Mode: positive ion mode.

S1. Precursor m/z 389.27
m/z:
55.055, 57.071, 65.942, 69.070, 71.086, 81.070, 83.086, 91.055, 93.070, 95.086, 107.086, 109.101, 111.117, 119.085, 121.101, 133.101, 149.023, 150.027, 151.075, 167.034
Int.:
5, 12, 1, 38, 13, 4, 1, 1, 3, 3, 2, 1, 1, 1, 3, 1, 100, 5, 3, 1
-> Low-mass fragments fit 149.023 C8H5O3+, 71.086 C5H11+. Commonly read as 149.023 (phthalate), though other structures fit. tR 7.2 min.

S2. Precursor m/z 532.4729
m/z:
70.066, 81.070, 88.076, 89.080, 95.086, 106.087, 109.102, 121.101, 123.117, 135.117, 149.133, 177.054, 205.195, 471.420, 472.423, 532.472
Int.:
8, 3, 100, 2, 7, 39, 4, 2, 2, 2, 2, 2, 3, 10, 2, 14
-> Low-mass fragments fit 106.087 C4H12NO2+, 95.086 C7H11+, 88.076 C4H10NO+. tR 7.2 min.

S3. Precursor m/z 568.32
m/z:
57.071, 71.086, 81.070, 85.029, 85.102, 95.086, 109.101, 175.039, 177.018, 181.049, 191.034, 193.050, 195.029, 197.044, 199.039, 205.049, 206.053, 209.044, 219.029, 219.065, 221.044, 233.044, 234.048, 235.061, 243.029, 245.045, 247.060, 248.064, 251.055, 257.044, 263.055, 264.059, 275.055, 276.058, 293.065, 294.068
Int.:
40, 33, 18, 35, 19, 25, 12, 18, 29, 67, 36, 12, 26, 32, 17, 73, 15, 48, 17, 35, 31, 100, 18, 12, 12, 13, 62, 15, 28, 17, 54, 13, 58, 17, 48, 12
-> Tentative composition C30H47O10+. What was isolated is the M+1 isotope of that ion. tR 7.2 min.

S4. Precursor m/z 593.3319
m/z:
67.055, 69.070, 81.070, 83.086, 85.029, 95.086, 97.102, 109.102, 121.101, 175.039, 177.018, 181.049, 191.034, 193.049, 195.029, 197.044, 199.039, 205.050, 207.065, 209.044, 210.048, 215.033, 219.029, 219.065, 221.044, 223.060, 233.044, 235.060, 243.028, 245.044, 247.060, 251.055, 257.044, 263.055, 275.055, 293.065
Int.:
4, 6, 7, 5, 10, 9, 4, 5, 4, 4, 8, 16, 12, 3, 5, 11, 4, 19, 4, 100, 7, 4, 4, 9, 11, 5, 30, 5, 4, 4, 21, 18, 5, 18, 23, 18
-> Low-mass fragments fit 109.102 C8H13+, 95.086 C7H11+, 85.029 C4H5O2+, 83.086 C6H11+, 81.070 C6H9+. tR 7.3 min.

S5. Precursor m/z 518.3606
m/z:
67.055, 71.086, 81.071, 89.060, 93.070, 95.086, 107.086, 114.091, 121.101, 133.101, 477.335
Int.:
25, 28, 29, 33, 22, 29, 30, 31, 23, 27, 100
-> Low-mass fragments fit 114.091 C6H12NO+, 107.086 C8H11+, 95.086 C7H11+, 89.060 C4H9O2+, 71.086 C5H11+. Commonly read as 89.060 (polyethylene glycol unit), though other structures fit. tR 6.7 min.

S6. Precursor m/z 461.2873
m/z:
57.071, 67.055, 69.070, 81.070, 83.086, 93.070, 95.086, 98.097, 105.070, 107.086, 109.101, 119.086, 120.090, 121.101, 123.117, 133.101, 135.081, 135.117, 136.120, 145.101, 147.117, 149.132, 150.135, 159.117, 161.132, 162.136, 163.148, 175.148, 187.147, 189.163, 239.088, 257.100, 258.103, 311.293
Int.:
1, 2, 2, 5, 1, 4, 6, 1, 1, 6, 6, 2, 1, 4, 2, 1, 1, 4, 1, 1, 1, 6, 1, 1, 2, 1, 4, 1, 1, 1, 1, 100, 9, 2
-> Low-mass fragments fit 149.132 C11H17+, 109.101 C8H13+, 107.086 C8H11+, 95.086 C7H11+, 81.070 C6H9+. tR 6.8 min.

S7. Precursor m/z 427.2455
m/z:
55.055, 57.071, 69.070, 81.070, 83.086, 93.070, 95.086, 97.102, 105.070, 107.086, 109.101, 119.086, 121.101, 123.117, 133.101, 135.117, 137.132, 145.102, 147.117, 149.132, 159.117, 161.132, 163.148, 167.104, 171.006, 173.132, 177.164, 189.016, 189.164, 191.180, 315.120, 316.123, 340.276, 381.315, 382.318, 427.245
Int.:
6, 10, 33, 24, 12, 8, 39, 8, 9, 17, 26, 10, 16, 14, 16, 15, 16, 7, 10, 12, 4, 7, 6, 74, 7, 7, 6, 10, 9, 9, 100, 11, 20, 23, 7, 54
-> Low-mass fragments fit 137.132 C10H17+, 109.101 C8H13+, 107.086 C8H11+, 95.086 C7H11+, 81.070 C6H9+. tR 7.3 min.

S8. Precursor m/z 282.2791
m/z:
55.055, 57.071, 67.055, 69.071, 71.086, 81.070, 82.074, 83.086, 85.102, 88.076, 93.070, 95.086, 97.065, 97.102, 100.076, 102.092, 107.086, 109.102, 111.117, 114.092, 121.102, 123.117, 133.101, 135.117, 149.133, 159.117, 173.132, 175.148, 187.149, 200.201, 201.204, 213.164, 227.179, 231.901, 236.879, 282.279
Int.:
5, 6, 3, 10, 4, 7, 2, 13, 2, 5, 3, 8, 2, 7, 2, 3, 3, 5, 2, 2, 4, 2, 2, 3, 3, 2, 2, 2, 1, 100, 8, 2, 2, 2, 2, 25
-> Low-mass fragments fit 109.102 C8H13+, 97.102 C7H13+, 95.086 C7H11+, 83.086 C6H11+, 81.070 C6H9+. tR 6.9 min.

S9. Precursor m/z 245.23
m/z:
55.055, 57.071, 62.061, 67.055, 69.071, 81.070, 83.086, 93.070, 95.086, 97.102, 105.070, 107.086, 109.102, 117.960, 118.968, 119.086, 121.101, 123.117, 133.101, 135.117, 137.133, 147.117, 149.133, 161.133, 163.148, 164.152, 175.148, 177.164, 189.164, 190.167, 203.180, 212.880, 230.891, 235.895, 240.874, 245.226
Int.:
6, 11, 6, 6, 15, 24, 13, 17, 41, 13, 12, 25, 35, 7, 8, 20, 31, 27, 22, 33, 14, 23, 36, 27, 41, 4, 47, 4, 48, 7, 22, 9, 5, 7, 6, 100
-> The ion at 123.117 would be the monomer if this is a proton-bound dimer. tR 7.3 min.

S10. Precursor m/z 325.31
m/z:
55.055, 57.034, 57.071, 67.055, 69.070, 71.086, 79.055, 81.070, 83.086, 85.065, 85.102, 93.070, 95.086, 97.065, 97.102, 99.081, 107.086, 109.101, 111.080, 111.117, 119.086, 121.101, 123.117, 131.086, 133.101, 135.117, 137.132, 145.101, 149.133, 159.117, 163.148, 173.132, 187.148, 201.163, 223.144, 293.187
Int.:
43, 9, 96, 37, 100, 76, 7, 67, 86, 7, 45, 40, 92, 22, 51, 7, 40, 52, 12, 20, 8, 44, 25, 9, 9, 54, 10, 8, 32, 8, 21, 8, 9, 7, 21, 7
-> Low-mass fragments fit 109.101 C8H13+, 97.102 C7H13+, 95.086 C7H11+, 83.086 C6H11+, 81.070 C6H9+. tR 7.3 min.

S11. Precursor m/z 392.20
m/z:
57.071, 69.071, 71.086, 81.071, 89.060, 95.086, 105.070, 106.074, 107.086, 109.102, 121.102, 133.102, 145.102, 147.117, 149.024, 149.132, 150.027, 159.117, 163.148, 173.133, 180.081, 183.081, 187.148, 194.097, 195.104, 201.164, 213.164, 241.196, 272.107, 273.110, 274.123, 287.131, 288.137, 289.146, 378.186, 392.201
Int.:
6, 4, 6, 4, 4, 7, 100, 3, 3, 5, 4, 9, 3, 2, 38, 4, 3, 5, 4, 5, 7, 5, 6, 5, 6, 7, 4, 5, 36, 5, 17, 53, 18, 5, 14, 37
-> Low-mass fragments fit 173.133 C13H17+, 133.102 C10H13+, 105.070 C8H9+, 95.086 C7H11+. tR 7.4 min.

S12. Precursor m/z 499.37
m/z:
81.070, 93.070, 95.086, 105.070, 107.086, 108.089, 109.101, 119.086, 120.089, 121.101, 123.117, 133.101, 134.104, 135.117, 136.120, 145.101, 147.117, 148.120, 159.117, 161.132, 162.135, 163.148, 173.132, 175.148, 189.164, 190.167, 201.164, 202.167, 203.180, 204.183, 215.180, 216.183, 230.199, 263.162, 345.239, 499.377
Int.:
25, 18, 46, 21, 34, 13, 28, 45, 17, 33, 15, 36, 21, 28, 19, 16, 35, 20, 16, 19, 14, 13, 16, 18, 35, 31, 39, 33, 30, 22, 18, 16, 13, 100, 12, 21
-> Low-mass fragments fit 147.117 C11H15+, 133.101 C10H13+, 119.086 C9H11+, 107.086 C8H11+, 95.086 C7H11+. tR 7.6 min.

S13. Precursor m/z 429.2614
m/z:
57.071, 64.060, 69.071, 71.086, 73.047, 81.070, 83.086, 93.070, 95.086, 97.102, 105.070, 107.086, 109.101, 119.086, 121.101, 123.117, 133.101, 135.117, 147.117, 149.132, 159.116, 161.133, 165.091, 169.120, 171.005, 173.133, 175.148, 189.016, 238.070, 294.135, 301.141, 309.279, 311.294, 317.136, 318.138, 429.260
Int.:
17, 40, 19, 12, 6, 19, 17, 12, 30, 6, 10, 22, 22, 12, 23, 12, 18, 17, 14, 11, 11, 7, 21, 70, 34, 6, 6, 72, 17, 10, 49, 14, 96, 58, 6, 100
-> Low-mass fragments fit 165.091 C10H13O2+, 109.101 C8H13+, 107.086 C8H11+, 95.086 C7H11+, 81.070 C6H9+. tR 6.9 min.

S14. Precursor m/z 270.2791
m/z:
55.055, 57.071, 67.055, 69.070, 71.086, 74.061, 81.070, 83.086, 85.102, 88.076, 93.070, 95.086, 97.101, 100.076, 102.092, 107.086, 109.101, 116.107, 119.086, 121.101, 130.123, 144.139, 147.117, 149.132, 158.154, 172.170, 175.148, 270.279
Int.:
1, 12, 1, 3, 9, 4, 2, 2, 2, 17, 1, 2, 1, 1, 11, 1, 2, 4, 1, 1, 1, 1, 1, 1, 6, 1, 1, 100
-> Low-mass fragments fit 158.154 C9H20NO+, 116.107 C6H14NO+, 102.092 C5H12NO+, 88.076 C4H10NO+, 74.061 C3H8NO+. tR 7.5 min.

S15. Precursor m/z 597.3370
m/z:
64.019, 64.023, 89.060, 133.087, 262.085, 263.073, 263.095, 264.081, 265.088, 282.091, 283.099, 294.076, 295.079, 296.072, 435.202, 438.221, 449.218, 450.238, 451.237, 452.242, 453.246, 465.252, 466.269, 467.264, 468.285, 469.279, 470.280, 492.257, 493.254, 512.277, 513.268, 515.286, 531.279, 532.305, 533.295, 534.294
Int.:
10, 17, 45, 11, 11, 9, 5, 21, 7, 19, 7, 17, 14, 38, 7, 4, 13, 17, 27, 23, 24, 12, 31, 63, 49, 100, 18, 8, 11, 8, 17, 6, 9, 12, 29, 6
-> Low-mass fragments fit 89.060 C4H9O2+, 64.019 C4H2N+. Commonly read as 89.060 (polyethylene glycol unit), though other structures fit. tR 7.0 min.

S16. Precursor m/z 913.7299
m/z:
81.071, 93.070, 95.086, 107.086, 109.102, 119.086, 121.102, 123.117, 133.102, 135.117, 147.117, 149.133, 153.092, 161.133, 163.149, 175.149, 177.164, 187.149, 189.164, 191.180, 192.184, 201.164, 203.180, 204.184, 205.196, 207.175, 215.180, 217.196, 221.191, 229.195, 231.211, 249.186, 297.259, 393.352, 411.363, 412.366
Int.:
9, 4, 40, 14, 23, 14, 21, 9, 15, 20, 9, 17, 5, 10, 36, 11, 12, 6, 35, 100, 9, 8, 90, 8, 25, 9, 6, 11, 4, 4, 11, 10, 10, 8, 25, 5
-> Low-mass fragments fit 163.149 C12H19+, 149.133 C11H17+, 135.117 C10H15+, 133.102 C10H13+, 109.102 C8H13+. tR 7.0 min.

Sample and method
Species: Euphorbiaceae
MS platform: Q-Exactive Plus
Study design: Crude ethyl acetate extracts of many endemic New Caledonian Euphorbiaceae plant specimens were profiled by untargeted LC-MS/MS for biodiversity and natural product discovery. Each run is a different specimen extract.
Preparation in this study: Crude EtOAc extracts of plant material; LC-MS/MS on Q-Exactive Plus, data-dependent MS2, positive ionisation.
Sample: extract: ethyl acetate; method: Q-Exactive Plus, ddMS2, positive mode; material: plant crude extract; setting: New Caledonia
Title: New Caledonian Euphorbiaceae part2
